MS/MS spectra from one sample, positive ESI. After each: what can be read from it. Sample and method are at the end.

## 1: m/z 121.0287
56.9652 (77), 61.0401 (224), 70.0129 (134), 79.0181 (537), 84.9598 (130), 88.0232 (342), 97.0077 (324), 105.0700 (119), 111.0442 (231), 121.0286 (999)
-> Tentatively Salicylic acid, O=C(O)c1ccccc1O (C7H6O3, [M+H-H2O]+). RT = 0.8 min

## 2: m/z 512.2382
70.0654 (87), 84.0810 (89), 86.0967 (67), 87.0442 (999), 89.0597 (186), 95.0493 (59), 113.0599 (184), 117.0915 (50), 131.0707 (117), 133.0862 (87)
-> Low-mass fragments fit 133.0862 C6H13O3+, 131.0707 C6H11O3+, 117.0915 C6H13O2+, 113.0599 C6H9O2+, 95.0493 C6H7O+, 89.0597 C4H9O2+, 87.0442 C4H7O2+, 86.0967 C5H12N+, 84.0810 C5H10N+, 70.0654 C4H8N+. No confident formula. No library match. RT = 2.2 min

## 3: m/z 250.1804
58.0656 (65, C3H8N+), 86.0965 (56, C5H12N+), 91.0543 (708, C7H7+), 91.8890 (47), 92.0576 (54), 97.0389 (33), 158.1177 (361, C8H16NO2+), 177.1036 (29), 184.8391 (33), 250.1803 (999, C15H24NO2+ precursor)
-> C15H24NO2+; most likely C15H24NO2 as [M]+. No structure assigned. Likely class: Benzene and substituted derivatives. RT = 2.3 min.
Chance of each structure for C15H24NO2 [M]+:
0.23 C[N+](C)(CCCCCC(=O)O)Cc1ccccc1 (in silico)
0.77 other

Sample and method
Organism or sample type: Mus musculus
Instrument: Q Exactive
This injection: material: feces; treatment: mono-colonized with Clostridium sporogenes
Dataset: Mono-Colonized GF Reporter Mice
Repository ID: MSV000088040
